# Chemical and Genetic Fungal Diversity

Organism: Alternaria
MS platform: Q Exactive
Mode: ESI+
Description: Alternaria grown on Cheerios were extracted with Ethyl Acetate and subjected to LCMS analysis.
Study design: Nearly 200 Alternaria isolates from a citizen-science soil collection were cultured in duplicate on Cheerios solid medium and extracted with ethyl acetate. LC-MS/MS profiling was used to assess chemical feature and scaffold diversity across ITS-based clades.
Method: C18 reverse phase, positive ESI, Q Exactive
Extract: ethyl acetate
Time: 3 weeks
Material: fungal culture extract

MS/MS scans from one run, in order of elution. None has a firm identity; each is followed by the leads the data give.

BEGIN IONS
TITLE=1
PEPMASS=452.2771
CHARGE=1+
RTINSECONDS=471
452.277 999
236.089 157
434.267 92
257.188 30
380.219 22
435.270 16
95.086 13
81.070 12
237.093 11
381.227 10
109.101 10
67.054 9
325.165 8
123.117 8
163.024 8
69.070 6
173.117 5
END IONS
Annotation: [M+Na]+ of C26H39NO4; probably Antibiotic PF 1052, CCC(C)C1C(=O)C(=C(O)C2C3C(C)CC(C)CC3C=CC2C2(C)OC2C)C(=O)N1C or a near isomer.
Possible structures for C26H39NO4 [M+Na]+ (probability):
Antibiotic PF 1052, CCC(C)C1C(=O)C(=C(O)C2C3C(C)CC(C)CC3C=CC2C2(C)OC2C)C(=O)N1C (0.34)
C=C(C(C)O)C1C=CC2CC(C)CC(C)C2C1C(O)=C1C(=O)C(C(C)CC)N(C)C1=O (0.04)
Trichobotrysin A, CCC(C)C1C(=O)C(=C(O)C2C3C(C)CCCC3C=C(C)C2C2(C)OC2C)C(=O)N1C (0.04)
other (0.58)
Fragment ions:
m/z 452.277 precursor
m/z 434.267 C26H37NNaO3+ loss of H2O
m/z 380.219 C22H31NNaO3+ loss of C4H8O
m/z 257.188 C16H26NaO+
m/z 236.089 C10H15NNaO4+
m/z 123.117 C9H15+
m/z 109.101 C8H13+
m/z 95.086 C7H11+
m/z 81.070 C6H9+
m/z 69.070 C5H9+
m/z 67.054 C5H7+

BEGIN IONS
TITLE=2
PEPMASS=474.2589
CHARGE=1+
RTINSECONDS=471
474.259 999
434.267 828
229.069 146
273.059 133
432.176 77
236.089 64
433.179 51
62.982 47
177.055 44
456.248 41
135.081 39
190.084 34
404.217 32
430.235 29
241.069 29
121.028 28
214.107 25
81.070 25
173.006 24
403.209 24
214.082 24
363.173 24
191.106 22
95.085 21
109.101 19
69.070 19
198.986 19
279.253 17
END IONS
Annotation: Ion formula probably C21H42NNaO7P+. The call may need more than this one scan.
Fragment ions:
m/z 474.259 precursor
m/z 456.248 C21H40NNaO6P+ loss of H2O
m/z 434.267 C21H41NO6P+ loss of HNaO
m/z 177.055 C10H9O3+
m/z 135.081 C9H11O+

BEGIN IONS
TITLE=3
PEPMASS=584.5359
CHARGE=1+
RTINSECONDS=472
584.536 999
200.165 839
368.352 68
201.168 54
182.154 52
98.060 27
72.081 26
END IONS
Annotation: Ion formula probably C34H70N3O4+. Another ion of the same compound would help confirm this.
Fragment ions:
m/z 584.536 precursor
m/z 368.352 C23H46NO2+
m/z 200.165 C11H22NO2+
m/z 182.154 C11H20NO+

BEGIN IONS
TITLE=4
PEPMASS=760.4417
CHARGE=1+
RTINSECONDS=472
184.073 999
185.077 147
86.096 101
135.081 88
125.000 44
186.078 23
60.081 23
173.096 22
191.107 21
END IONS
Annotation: Fragments with one fitting formula: 135.081 C9H11O+, 86.096 C5H12N+.

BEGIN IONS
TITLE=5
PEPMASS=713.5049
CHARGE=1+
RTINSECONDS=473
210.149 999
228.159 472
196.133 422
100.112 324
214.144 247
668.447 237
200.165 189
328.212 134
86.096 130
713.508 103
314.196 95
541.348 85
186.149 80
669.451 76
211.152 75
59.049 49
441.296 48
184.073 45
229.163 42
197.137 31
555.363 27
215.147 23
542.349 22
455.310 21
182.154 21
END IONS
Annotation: Losses from the precursor: C2H7N to 668.447. Fragments with one fitting formula: 100.112 C6H14N+, 86.096 C5H12N+. Formula candidates: C37H69N4O9+, score 0.14.

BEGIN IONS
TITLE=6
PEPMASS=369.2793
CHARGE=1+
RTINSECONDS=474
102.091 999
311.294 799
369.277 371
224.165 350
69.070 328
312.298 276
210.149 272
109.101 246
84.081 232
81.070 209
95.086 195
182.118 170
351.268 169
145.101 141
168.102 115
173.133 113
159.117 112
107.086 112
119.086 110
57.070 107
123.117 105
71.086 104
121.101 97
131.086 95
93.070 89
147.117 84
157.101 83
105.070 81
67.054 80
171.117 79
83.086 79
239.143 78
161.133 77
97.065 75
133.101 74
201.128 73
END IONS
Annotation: Losses from the precursor: H2O to 351.268. Fragments with one fitting formula: 173.133 C13H17+, 171.117 C13H15+, 161.133 C12H17+, 159.117 C12H15+, 157.101 C12H13+, 147.117 C11H15+, 145.101 C11H13+, 133.101 C10H13+, 131.086 C10H11+, 123.117 C9H15+, 121.101 C9H13+, 119.086 C9H11+, 109.101 C8H13+, 107.086 C8H11+, 105.070 C8H9+, 102.091 C5H12NO+, 97.065 C6H9O+, 95.086 C7H11+, 93.070 C7H9+, 84.081 C5H10N+, 83.086 C6H11+, 81.070 C6H9+, 71.086 C5H11+, 69.070 C5H9+, 67.054 C5H7+, 57.070 C4H9+.

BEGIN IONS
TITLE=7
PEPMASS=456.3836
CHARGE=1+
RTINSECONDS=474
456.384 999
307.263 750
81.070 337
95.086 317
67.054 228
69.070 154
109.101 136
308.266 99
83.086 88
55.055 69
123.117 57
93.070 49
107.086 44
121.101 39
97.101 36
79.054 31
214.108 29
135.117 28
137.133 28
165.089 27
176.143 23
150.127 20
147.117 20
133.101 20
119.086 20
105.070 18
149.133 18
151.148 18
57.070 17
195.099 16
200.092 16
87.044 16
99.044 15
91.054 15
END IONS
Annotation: Ion formula probably C30H50NO2+.
Fragment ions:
m/z 456.384 precursor
m/z 307.263 C20H35O2+
m/z 123.117 C9H15+
m/z 121.101 C9H13+
m/z 109.101 C8H13+
m/z 107.086 C8H11+
m/z 97.101 C7H13+
m/z 95.086 C7H11+
m/z 93.070 C7H9+
m/z 83.086 C6H11+
m/z 81.070 C6H9+
m/z 79.054 C6H7+
m/z 69.070 C5H9+
m/z 67.054 C5H7+
m/z 55.055 C4H7+

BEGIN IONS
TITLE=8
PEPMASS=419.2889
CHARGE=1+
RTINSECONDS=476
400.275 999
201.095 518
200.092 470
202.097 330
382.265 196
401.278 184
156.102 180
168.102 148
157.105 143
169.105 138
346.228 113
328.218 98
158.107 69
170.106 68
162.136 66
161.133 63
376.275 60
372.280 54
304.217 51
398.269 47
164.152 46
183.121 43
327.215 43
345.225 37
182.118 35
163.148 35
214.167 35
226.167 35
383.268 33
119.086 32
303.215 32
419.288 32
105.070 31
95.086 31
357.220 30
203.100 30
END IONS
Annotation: Fragments with one fitting formula: 161.133 C12H17+, 156.102 C8H14NO2+.

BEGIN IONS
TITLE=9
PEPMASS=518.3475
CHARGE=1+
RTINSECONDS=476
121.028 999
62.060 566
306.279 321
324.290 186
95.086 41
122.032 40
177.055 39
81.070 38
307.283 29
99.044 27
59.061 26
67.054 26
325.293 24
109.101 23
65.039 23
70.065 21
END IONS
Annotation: Likely formula C30H47NO6 ([M+H]+, ion C30H48NO6+).
Fragment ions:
m/z 324.290 C20H38NO2+
m/z 306.279 C20H36NO+
m/z 121.028 C7H5O2+
m/z 95.086 C7H11+
m/z 62.060 C2H8NO+

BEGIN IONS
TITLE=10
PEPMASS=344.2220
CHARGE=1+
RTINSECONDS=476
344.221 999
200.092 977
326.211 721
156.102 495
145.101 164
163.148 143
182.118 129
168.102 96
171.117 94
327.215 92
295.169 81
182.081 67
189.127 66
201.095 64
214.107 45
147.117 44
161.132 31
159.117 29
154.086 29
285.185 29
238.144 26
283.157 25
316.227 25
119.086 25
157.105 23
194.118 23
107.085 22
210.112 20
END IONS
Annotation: Likely formula C21H29NO3 ([M+H]+, ion C21H30NO3+).
Fragment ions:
m/z 344.221 precursor
m/z 326.211 C21H28NO2+ loss of H2O
m/z 295.169 C20H23O2+ loss of CH7NO
m/z 189.127 C13H17O+
m/z 182.118 C10H16NO2+
m/z 182.081 C9H12NO3+
m/z 171.117 C13H15+
m/z 168.102 C9H14NO2+
m/z 163.148 C12H19+
m/z 156.102 C8H14NO2+
m/z 147.117 C11H15+
m/z 145.101 C11H13+

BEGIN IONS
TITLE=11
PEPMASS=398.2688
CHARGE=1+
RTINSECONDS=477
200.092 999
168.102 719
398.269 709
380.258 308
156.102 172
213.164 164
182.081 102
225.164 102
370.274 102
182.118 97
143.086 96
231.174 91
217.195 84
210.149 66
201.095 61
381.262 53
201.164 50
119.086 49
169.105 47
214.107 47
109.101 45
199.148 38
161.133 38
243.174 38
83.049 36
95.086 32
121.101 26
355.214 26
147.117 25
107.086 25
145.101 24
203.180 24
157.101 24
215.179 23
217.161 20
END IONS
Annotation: Ion formula probably C25H36NO3+.
Possible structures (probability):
CC1CC(C)C2C(C=CC(C3(C)OC3C)C2C(=O)C2=C(O)C(C(C)C)N(C)C2=O)C1 as [M+H-H2O]+ (0.14)
CC=C(C)C1C(C)=CC2C=CCC(C)C2C1C(O)=C1C(=O)C(C(C)C)N(C)C1=O as [M+H]+ (in silico) (0.04)
other (0.82)
Fragment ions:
m/z 398.269 precursor
m/z 380.258 C25H34NO2+ loss of H2O
m/z 370.274 C24H36NO2+ loss of CO
m/z 231.174 C16H23O+
m/z 225.164 C17H21+
m/z 217.195 C16H25+
m/z 213.164 C16H21+
m/z 210.149 C12H20NO2+
m/z 201.164 C15H21+
m/z 182.118 C10H16NO2+
m/z 182.081 C9H12NO3+
m/z 168.102 C9H14NO2+
m/z 156.102 C8H14NO2+
m/z 143.086 C11H11+
m/z 119.086 C9H11+
m/z 109.101 C8H13+

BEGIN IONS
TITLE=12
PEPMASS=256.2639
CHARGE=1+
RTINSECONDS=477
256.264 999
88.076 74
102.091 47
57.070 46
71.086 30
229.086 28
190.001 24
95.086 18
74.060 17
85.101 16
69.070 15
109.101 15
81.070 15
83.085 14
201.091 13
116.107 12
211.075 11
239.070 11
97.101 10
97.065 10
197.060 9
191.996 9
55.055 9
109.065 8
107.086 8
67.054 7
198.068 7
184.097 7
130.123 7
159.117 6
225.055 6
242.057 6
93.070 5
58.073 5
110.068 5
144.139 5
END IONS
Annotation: [M+H]+ of C16H33NO; probably Palmitamide, CCCCCCCCCCCCCCCC(N)=O or a near isomer. Class: Fatty Acyls.
Possible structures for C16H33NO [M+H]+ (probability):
Palmitamide, CCCCCCCCCCCCCCCC(N)=O (0.83)
other (0.17)
Fragment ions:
m/z 256.264 precursor
m/z 144.139 C8H18NO+
m/z 130.123 C7H16NO+
m/z 116.107 C6H14NO+
m/z 109.101 C8H13+
m/z 107.086 C8H11+
m/z 102.091 C5H12NO+
m/z 97.101 C7H13+
m/z 97.065 C6H9O+
m/z 95.086 C7H11+
m/z 93.070 C7H9+
m/z 88.076 C4H10NO+
m/z 85.101 C6H13+
m/z 83.085 C6H11+
m/z 81.070 C6H9+
m/z 74.060 C3H8NO+
m/z 71.086 C5H11+
m/z 69.070 C5H9+
m/z 67.054 C5H7+
m/z 57.070 C4H9+
m/z 55.055 C4H7+

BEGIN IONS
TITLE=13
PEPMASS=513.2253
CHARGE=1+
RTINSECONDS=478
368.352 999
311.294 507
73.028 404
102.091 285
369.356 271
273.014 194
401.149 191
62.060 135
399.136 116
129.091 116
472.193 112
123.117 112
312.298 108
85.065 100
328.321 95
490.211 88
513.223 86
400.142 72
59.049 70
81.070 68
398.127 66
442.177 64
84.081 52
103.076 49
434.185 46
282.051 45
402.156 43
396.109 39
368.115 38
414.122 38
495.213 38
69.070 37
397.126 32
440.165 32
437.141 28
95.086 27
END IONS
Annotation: Fragments with one fitting formula: 129.091 C7H13O2+, 123.117 C9H15+, 102.091 C5H12NO+, 85.065 C5H9O+, 84.081 C5H10N+, 81.070 C6H9+, 73.028 C3H5O2+, 62.060 C2H8NO+, 59.049 C3H7O+.

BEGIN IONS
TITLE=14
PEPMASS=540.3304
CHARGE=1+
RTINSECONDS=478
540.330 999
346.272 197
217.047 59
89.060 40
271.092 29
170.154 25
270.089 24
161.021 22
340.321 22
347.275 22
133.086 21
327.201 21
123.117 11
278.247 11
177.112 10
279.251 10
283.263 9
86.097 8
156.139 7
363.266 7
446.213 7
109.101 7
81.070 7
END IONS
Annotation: Ion formula probably C30H47NNaO6+. Another ion of the same compound would help confirm this.
Fragment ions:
m/z 540.330 precursor
m/z 346.272 C20H37NNaO2+
m/z 340.321 C21H42NO2+
m/z 283.263 C18H35O2+
m/z 278.247 C18H32NO+
m/z 217.047 C10H10NaO4+
m/z 170.154 C10H20NO+
m/z 161.021 C7H6NaO3+
m/z 123.117 C9H15+

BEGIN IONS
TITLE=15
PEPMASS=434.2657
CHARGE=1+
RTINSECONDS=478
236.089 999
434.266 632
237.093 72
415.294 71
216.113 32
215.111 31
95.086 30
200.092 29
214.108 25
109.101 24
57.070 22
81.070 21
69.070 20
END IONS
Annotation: Ion formula probably C26H37NNaO3+. Another ion of the same compound would help confirm this. Some main peaks are unassigned, so the spectrum may be mixed.

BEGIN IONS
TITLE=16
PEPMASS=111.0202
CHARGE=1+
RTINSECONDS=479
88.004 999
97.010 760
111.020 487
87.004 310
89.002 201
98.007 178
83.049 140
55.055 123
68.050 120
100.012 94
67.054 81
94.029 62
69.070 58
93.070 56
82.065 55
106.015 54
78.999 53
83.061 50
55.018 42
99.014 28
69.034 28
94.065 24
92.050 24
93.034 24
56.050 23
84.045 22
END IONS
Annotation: Unassigned.
